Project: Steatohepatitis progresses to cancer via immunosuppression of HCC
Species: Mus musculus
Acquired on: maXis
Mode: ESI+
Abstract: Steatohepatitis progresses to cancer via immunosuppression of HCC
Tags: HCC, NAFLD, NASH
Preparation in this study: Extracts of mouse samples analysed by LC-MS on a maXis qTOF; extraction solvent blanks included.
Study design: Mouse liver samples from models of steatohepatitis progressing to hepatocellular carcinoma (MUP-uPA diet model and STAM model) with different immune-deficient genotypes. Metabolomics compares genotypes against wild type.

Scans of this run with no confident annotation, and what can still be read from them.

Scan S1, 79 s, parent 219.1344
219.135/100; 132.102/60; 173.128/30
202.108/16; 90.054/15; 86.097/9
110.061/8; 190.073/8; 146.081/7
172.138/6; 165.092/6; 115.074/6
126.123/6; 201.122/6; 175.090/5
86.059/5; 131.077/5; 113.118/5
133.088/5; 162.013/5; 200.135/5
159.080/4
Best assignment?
[M+H]+ of C9H18N2O4; a weak lead is Serylleucine, CC(C)CC(NC(=O)C(N)CO)C(=O)O or something close to it. Likely class: Carboxylic acids and derivatives. (p = 0.53).
Peaks:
  m/z 86.097 C5H12N+ (C4H7NO4 lost)
  m/z 90.054 C3H8NO2+ (C6H11NO2 lost)
  m/z 110.061 C6H8NO+ (C3H11NO3 lost)
  m/z 115.074 C6H11O2+ (C3H8N2O2 lost)
  m/z 132.102 C6H14NO2+ (C3H5NO2 lost)
  m/z 146.081 C6H12NO3+ (C3H7NO lost)
  m/z 173.128 C8H17N2O2+ (CH2O2 lost)
  m/z 201.122 C9H17N2O3+ (H2O lost)
  m/z 202.108 C9H16NO4+ (NH3 lost)
  m/z 219.135 C9H19N2O4+ (precursor)
Possible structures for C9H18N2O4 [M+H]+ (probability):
  Serylleucine, CC(C)CC(NC(=O)C(N)CO)C(=O)O 0.31
  Ser-Ile, CCC(C)C(NC(=O)C(N)CO)C(=O)O 0.03
  not listed 0.66

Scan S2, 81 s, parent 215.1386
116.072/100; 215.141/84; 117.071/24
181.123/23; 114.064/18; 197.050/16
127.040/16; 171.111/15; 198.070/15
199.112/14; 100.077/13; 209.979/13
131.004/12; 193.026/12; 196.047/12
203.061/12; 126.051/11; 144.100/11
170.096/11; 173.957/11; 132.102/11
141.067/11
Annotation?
Tentative composition C10H19N2O3+. A better scan would help confirm this.

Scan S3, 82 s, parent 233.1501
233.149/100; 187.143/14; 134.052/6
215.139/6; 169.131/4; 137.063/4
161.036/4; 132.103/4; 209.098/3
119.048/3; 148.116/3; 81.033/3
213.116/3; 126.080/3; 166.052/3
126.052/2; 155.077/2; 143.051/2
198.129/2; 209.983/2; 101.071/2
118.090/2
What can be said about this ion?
Ion C10H21N2O4+, likely [M+H]+ of C10H20N2O4; structure open.

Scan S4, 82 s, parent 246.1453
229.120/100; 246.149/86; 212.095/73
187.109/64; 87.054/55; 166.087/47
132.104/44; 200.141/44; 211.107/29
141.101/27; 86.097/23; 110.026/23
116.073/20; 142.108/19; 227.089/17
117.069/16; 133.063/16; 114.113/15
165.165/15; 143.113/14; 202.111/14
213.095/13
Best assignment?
Mass differences fit NH3 to 229.120, H2O + NH3 to 211.107, CH2O2 to 200.141. Small ions: 142.108 C5H12N5+, 132.104 C6H14NO2+, 87.054 C3H7N2O+, 86.097 C5H12N+. Commonly read as 86.097 (leucine or isoleucine immonium), though other structures fit.

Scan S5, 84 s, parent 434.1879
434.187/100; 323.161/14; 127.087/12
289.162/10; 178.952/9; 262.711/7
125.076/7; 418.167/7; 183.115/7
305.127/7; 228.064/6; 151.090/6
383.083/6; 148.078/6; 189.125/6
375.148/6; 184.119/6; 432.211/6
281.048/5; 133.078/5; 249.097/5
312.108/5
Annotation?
Tentative composition C17H32N5O4S2+. A better scan would help confirm this. (p = 0.72).
Peaks:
  m/z 127.087 C6H11N2O+
  m/z 151.090 C5H15N2OS+
  m/z 184.119 C7H14N5O+
  m/z 189.125 C8H17N2O3+
  m/z 249.097 C11H21O2S2+ (C6H11N5O2 lost)
  m/z 312.108 C15H22NO2S2+ (C2H10N4O2 lost)
  m/z 434.187 C17H32N5O4S2+ (precursor)

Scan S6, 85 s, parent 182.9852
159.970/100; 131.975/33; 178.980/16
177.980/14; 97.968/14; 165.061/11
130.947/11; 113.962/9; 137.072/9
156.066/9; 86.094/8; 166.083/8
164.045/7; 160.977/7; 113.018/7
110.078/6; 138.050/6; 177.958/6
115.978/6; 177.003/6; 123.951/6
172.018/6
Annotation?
Reads as inorganic or metal-containing ion. A better scan would help confirm this. (p = 0.78)

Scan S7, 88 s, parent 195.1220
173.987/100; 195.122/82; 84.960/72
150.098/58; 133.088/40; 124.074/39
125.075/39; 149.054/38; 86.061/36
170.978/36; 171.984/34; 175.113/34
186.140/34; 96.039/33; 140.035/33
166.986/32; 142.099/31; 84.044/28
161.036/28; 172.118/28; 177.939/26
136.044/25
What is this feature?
Small ions: 86.061 C4H8NO+.

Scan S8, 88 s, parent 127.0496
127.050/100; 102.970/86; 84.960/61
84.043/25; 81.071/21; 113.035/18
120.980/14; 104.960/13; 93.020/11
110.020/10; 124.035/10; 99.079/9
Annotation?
Tentative composition C5H7N2O2+. A better scan would help confirm this.

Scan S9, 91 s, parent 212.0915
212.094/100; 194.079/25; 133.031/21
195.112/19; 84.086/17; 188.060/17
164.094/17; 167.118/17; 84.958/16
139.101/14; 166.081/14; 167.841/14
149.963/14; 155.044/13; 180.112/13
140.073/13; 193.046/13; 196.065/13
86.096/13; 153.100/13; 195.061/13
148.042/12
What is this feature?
Tentative composition C10H14NO4+. Some main peaks are unassigned, so the spectrum may be mixed.

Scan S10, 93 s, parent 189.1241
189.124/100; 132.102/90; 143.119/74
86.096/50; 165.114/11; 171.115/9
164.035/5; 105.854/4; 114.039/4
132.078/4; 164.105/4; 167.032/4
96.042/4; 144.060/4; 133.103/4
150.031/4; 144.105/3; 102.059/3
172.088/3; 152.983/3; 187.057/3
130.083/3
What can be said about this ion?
Likely Gly-Leu, CC(C)CC(NC(=O)CN)C(=O)O or a close isomer (C8H16N2O3, [M+H]+). Likely class: Carboxylic acids and derivatives. A better scan would help confirm this. (p = 0.76).
Peaks:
  m/z 86.096 C5H12N+ (C3H5NO3 lost)
  m/z 132.102 C6H14NO2+ (C2H3NO lost)
  m/z 143.119 C7H15N2O+ (CH2O2 lost)
  m/z 189.124 C8H17N2O3+ (precursor)
Possible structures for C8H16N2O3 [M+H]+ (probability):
  Gly-Leu, CC(C)CC(NC(=O)CN)C(=O)O 0.76
  Gly-Ile, CCC(C)C(NC(=O)CN)C(=O)O 0.03
  not listed 0.21

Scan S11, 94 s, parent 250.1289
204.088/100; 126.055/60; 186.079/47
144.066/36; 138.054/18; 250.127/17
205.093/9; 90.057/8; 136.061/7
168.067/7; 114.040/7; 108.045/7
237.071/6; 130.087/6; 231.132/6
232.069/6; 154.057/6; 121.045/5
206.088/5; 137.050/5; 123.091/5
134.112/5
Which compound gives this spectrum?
[M+H]+ of C10H19NO6; best candidate, uncertain: CCOC1OC(CO)C(O)C(O)C1NC(C)=O. Likely class: Organooxygen compounds. (p = 0.58).
Peaks:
  m/z 108.045 C6H6NO+ (C4H14O5 lost)
  m/z 126.055 C6H8NO2+ (C4H12O4 lost)
  m/z 130.087 C6H12NO2+ (C4H8O4 lost)
  m/z 136.061 C4H10NO4+ (C6H10O2 lost)
  m/z 138.054 C7H8NO2+ (C3H12O4 lost)
  m/z 144.066 C6H10NO3+ (C4H10O3 lost)
  m/z 168.067 C8H10NO3+ (C2H10O3 lost)
  m/z 204.088 C8H14NO5+ (C2H6O lost)
  m/z 250.127 C10H20NO6+ (precursor)
Possible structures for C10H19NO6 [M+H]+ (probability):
  CCOC1OC(CO)C(O)C(O)C1NC(C)=O 0.58
  not listed 0.42

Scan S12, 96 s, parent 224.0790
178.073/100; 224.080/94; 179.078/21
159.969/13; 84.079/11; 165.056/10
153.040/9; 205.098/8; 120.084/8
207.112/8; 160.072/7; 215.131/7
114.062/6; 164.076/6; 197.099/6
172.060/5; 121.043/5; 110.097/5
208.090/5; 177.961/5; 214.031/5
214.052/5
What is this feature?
Ion C8H10N5O3+, likely [M+H]+ of C8H9N5O3; structure open. A better scan would help confirm this. (p = 0.90).
Peaks:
  m/z 153.040 C5H5N4O2+ (C3H5NO lost)
  m/z 178.073 C7H8N5O+ (CH2O2 lost)
  m/z 224.080 C8H10N5O3+ (precursor)
Possible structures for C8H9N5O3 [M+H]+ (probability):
  2-[(6-oxo-1,7-dihydropurin-2-yl)amino]propanoic acid, CC(Nc1nc2nc[nH]c2c(=O)[nH]1)C(=O)O 0.37
  not listed 0.63

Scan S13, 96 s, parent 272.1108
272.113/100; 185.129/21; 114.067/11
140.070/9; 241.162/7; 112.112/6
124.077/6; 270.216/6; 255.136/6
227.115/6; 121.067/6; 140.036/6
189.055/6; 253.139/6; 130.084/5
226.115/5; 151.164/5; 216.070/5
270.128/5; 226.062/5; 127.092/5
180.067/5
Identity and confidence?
Tentative composition C10H19NNaO6+. This ion alone may not settle the call.

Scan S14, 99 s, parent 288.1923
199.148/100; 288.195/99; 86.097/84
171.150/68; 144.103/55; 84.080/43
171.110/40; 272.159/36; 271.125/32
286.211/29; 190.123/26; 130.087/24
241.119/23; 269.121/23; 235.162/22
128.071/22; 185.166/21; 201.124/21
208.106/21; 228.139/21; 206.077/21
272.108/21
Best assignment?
Tentative composition C13H26N3O4+. A better scan would help confirm this. (p = 0.70).
Peaks:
  m/z 84.080 C5H10N+
  m/z 86.097 C5H12N+
  m/z 128.071 C6H10NO2+ (C7H16N2O2 lost)
  m/z 130.087 C6H12NO2+ (C7H14N2O2 lost)
  m/z 144.103 C7H14NO2+ (C6H12N2O2 lost)
  m/z 171.150 C9H19N2O+ (C4H7NO3 lost)
  m/z 185.166 C10H21N2O+ (C3H5NO3 lost)
  m/z 190.123 C12H16NO+ (CH10N2O3 lost)
  m/z 201.124 C9H17N2O3+ (C4H9NO lost)
  m/z 272.159 C12H22N3O4+ (CH4 lost)
  m/z 288.195 C13H26N3O4+ (precursor)

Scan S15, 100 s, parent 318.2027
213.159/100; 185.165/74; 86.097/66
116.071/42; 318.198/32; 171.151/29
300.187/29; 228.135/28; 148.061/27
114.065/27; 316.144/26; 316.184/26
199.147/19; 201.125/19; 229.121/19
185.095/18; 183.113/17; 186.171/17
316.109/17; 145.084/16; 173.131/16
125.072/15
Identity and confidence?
Tentative composition C14H28N3O5+. (p = 0.60).
Peaks:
  m/z 86.097 C5H12N+
  m/z 116.071 C5H10NO2+
  m/z 125.072 C6H9N2O+ (C8H19NO4 lost)
  m/z 148.061 C5H10NO4+ (C9H18N2O lost)
  m/z 171.151 C9H19N2O+ (C5H9NO4 lost)
  m/z 173.131 C13H17+ (CH11N3O5 lost)
  m/z 183.113 C9H15N2O2+ (C5H13NO3 lost)
  m/z 185.165 C10H21N2O+ (C4H7NO4 lost)
  m/z 201.125 C9H17N2O3+ (C5H11NO2 lost)
  m/z 213.159 C11H21N2O2+ (C3H7NO3 lost)
  m/z 228.135 C10H18N3O3+ (C4H10O2 lost)
Possible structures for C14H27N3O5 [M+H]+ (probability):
  Val-Leu-Ser, CC(C)CC(NC(=O)C(N)C(C)C)C(=O)NC(CO)C(=O)O 0.14
  Leu-Val-Ser, CC(C)CC(N)C(=O)NC(C(=O)NC(CO)C(=O)O)C(C)C 0.11
  Ser-Leu-Val, CC(C)CC(NC(=O)C(N)CO)C(=O)NC(C(=O)O)C(C)C 0.05
  Ile-Val-Ser, CCC(C)C(N)C(=O)NC(C(=O)NC(CO)C(=O)O)C(C)C 0.04
  Val-Ile-Ser, CCC(C)C(NC(=O)C(N)C(C)C)C(=O)NC(CO)C(=O)O 0.04
  not listed 0.62

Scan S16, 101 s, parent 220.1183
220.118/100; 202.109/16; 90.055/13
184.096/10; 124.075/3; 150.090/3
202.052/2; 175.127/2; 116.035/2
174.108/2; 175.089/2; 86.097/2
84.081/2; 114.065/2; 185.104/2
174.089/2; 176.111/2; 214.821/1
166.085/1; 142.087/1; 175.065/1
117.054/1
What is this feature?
[M+H]+ of C9H17NO5; best candidate, uncertain: pantothenic acid, CC(C)(CO)C(O)C(=O)NCCC(=O)O. (p = 0.52).
Peaks:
  m/z 84.081 C5H10N+ (C4H8O5 lost)
  m/z 86.097 C5H12N+ (C4H6O5 lost)
  m/z 90.055 C3H8NO2+ (C6H10O3 lost)
  m/z 116.035 C4H6NO3+ (C5H12O2 lost)
  m/z 117.054 C5H9O3+ (C4H9NO2 lost)
  m/z 124.075 C7H10NO+ (C2H8O4 lost)
  m/z 142.087 C7H12NO2+ (C2H6O3 lost)
  m/z 166.085 C9H12NO2+ (3 H2O lost)
  m/z 184.096 C9H14NO3+ (2 H2O lost)
  m/z 202.109 C9H16NO4+ (H2O lost)
  m/z 220.118 C9H18NO5+ (precursor)
Possible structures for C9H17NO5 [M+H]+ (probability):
  pantothenic acid, CC(C)(CO)C(O)C(=O)NCCC(=O)O 0.52
  Hyacinthacine c4, CC1C(O)C(O)C2C(O)C(O)C(CO)N12 0.06
  not listed 0.42

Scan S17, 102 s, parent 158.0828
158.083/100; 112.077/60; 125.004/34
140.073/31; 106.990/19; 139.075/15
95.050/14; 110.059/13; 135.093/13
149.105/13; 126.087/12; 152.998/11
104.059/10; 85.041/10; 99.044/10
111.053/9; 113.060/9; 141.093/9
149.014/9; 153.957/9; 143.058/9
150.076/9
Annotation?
The ion is C7H12NO3+. A better scan would help confirm this.

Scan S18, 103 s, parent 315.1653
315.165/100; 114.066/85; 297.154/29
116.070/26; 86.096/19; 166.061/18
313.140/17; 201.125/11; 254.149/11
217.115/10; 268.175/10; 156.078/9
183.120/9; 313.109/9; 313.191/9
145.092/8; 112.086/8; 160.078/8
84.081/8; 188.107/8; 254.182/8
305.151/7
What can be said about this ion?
Mass differences fit H2O to 297.154. Small ions: 116.070 C5H10NO2+, 86.096 C5H12N+, 84.081 C5H10N+.

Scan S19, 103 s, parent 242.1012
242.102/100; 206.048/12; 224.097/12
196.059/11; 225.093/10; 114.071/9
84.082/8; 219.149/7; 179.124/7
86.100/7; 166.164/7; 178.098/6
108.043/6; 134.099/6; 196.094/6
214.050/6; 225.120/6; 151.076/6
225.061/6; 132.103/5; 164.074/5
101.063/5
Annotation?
Tentative composition C11H16NO5+. A better scan would help confirm this.

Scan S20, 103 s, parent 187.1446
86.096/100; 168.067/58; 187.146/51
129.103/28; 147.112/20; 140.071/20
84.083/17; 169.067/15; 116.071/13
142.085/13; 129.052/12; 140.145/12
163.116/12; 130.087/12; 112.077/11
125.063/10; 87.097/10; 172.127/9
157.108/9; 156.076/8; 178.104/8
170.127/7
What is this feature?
Ion C9H19N2O2+, likely [M+H]+ of C9H18N2O2; structure open.

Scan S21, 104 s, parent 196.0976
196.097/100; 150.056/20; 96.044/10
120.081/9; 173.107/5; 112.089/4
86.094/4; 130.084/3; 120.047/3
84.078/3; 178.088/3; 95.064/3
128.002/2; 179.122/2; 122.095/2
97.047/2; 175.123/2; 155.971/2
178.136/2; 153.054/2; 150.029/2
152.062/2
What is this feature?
Ion C10H14NO3+, likely [M+H]+ of C10H13NO3; structure open. (p = 0.81).
Peaks:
  m/z 96.044 C5H6NO+ (C5H8O2 lost)
  m/z 120.081 C8H10N+ (C2H4O3 lost)
  m/z 150.056 C8H8NO2+ (C2H6O lost)
  m/z 178.088 C10H12NO2+ (H2O lost)
  m/z 196.097 C10H14NO3+ (precursor)

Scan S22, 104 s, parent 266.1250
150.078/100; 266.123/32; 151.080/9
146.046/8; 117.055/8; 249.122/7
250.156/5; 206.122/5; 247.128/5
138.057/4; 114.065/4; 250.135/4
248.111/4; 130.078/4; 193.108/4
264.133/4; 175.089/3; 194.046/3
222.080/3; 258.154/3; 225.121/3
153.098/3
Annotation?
Tentative composition C11H16N5O3+. (p = 0.59).
Peaks:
  m/z 117.055 C5H9O3+ (C6H7N5 lost)
  m/z 138.057 C7H8NO2+ (C4H8N4O lost)
  m/z 146.046 C6H4N5+ (C5H12O3 lost)
  m/z 150.078 C6H8N5+ (C5H8O3 lost)
  m/z 266.123 C11H16N5O3+ (precursor)
Possible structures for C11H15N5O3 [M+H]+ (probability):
  N6-Methyl-deoxyadenosine, CNc1ncnc2c1ncn2C1CC(O)C(CO)O1 0.21
  2-(hydroxymethyl)-5-(6-imino-3-methylpurin-9-yl)oxolan-3-ol, Cn1cnc(=N)c2ncn(C3CC(O)C(CO)O3)c21 0.08
  2-(hydroxymethyl)-5-(6-imino-1-methylpurin-9-yl)oxolan-3-ol, Cn1cnc2c(ncn2C2CC(O)C(CO)O2)c1=N 0.04
  not listed 0.67
